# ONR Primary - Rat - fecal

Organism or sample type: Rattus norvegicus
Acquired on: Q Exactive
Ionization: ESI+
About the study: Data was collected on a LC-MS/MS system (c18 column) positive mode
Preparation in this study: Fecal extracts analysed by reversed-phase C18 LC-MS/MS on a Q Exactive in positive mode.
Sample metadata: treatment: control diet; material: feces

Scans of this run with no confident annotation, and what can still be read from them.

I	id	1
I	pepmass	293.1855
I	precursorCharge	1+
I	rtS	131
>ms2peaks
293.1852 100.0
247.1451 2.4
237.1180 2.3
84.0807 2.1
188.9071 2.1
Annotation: Precursor loses C2H6O to 247.1451. Likely formula C16H24N2O3 ([M+H]+, ion C16H25N2O3+).
Chance of each structure for C16H24N2O3 [M+H]+: Carteolol, CC(C)(C)NCC(O)COc1cccc2c1CCC(=O)N2: 41% | other: 59%

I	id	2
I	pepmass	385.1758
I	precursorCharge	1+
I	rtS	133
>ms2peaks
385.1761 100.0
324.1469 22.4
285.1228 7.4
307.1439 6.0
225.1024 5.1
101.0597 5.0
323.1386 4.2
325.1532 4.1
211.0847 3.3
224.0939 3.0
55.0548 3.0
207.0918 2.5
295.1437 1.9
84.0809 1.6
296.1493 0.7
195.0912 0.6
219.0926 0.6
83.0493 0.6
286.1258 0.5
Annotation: Small ions: 84.0809 C5H10N+, 55.0548 C4H7+. Ranked ion formulas (unconfirmed): C21H25N2O5+ 0.78. Top candidate: [M+H]+ of C21H24N2O5. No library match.

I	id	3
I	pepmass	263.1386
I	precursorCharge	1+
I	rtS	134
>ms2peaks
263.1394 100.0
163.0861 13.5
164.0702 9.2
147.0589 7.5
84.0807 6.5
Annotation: Likely formula C14H18N2O3 ([M+H]+, ion C14H19N2O3+).
